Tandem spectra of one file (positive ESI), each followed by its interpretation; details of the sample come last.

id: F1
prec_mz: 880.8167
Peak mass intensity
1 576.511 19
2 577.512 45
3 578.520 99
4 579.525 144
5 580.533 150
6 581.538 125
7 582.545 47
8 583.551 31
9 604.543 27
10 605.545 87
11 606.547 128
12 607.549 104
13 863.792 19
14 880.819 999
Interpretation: Tentative composition C55H108NO6+. What was isolated is the M+2 isotope of that ion. Retention time: 10.6 min.

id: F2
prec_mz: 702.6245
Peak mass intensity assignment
1 369.352 136 C27H45+
2 381.352 205 C28H45+
3 383.368 999 C28H47+
4 685.599 47 C48H77O2+ (loss of NH3)
5 702.623 451 C48H80NO2+ precursor
Interpretation: [M+NH4]+ of C48H76O2; a weak lead is SE 28:1/20:5, CCC=CCC=CCC=CCC=CCC=CCCCC(=O)OC1CCC2(C)C(=CCC3C2CCC2(C)C(C(C)CCC(C)C(C)C)CCC32)C1 or something close to it. Likely class: Steroids and steroid derivatives. Retention time: 10.5 min.
Candidates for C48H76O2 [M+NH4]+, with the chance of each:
  0.55 SE 28:1/20:5, CCC=CCC=CCC=CCC=CCC=CCCCC(=O)OC1CCC2(C)C(=CCC3C2CCC2(C)C(C(C)CCC(C)C(C)C)CCC32)C1
  0.45 other

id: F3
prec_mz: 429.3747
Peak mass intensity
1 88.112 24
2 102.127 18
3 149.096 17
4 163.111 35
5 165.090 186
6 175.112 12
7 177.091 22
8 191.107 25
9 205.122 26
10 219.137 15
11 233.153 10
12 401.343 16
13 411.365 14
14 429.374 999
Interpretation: Ion formula C29H49O2+; adduct and structure open. Retention time: 11.4 min.

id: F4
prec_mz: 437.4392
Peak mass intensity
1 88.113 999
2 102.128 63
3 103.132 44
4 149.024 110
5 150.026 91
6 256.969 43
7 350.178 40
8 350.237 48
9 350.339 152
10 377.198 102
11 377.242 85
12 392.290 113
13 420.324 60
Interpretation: Small ions: 102.128 C6H16N+, 88.113 C5H14N+. Retention time: 11.3 min.

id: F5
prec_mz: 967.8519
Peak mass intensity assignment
1 59.063 19
2 606.548 32 C38H72NO4+
3 866.801 18 C57H104NO4+
4 882.766 354 C60H100NO3+ (loss of CH11NO3)
5 932.876 22
6 950.832 29
7 967.850 999 C61H111N2O6+ precursor
Interpretation: Tentative composition C61H111N2O6+. Another ion of the same compound would help confirm this. Retention time: 10.5 min.

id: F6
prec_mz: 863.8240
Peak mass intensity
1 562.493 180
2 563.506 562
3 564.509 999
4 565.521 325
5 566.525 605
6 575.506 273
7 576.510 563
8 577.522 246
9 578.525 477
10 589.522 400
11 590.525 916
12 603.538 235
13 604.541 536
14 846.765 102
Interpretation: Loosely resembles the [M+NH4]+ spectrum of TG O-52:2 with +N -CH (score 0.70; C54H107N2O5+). Retention time: 10.5 min.

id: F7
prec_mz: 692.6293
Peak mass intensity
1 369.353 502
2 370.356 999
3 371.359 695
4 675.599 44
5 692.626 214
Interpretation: Ion formula C47H82NO2+; adduct and structure open. Much of the strong signal is not assigned to this ion. Retention time: 10.5 min.

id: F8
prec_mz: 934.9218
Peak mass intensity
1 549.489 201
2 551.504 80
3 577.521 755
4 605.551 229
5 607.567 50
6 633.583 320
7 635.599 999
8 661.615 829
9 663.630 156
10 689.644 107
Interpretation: Tentative composition C60H120NO5+. Retention time: 11.3 min.

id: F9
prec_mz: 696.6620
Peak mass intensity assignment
1 243.210 42 C18H27+
2 369.352 999 C27H45+
3 397.383 758 C29H49+
4 581.544 112
5 696.665 461 C47H86NO2+ precursor
Interpretation: Tentatively the lipid CE 20:1 (C47H82O2, [M+NH4]+). Retention time: 11.2 min.

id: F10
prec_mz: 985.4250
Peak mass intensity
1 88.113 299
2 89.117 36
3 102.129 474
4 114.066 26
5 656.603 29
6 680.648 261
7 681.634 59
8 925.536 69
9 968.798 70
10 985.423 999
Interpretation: Small ions: 102.129 C6H16N+, 88.113 C5H14N+. Retention time: 10.5 min.

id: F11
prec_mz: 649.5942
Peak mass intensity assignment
1 81.070 19 C6H9+
2 88.112 13
3 333.275 17
4 347.298 19 C23H39O2+
5 355.327 15
6 361.311 103 C24H41O2+
7 369.353 170 C27H45+
8 373.311 65 C25H41O2+
9 387.325 15 C26H43O2+
10 441.376 15 C30H49O2+
11 537.464 12 C37H61O2+
12 562.403 70
13 647.528 11
14 649.595 999 C45H77O2+ precursor
Interpretation: Tentatively the lipid CE 18:2 (C45H76O2, [M+H]+). Retention time: 10.7 min.

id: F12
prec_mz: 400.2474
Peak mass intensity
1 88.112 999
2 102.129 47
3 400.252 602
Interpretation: Formula candidates: C17H39NO7P+ (score 0.27, explains 58%). Small ions: 88.112 C5H14N+. Retention time: 11.3 min.

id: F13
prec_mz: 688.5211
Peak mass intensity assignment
1 89.060 11 C4H9O2+
2 133.086 38 C6H13O3+
3 161.133 10 C12H17+
4 177.108 15
5 177.119 9
6 243.212 12 C18H27+
7 369.351 158 C27H45+
8 397.229 9
9 483.361 12
10 503.310 136 C22H47O12+
11 653.465 9
12 671.492 24 C34H71O12+ (loss of NH3)
13 671.526 16
14 688.522 999 C34H74NO12+ precursor
Interpretation: Tentative composition C34H74NO12+. This spectrum alone may not be enough to confirm it. Retention time: 11.2 min.

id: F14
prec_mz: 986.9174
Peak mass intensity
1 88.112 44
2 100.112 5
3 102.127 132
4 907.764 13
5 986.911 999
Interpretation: Tentative composition C63H120NO6+. Likely class: Glycerolipids. Retention time: 10.7 min.

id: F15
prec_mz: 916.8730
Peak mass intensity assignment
1 593.586 71 C39H77O3+
2 601.517 130
3 615.568 62 C41H75O3+
4 617.590 293 C41H77O3+
5 619.601 530 C41H79O3+
6 621.621 125 C41H81O3+
7 643.601 121 C43H79O3+
8 645.621 26 C43H81O3+
9 899.849 154 C59H111O5+ (loss of NH3)
10 916.864 999 C59H114NO5+ precursor
Interpretation: Tentative composition C59H114NO5+. Retention time: 11.2 min.

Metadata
Species: Rattus norvegicus
Run details: strain: low responder to training (LRT); material: plasma; sex: Female; treatment: 8 weeks exercise training; time: 106 week of age; method: RP LC-QTOF
Title: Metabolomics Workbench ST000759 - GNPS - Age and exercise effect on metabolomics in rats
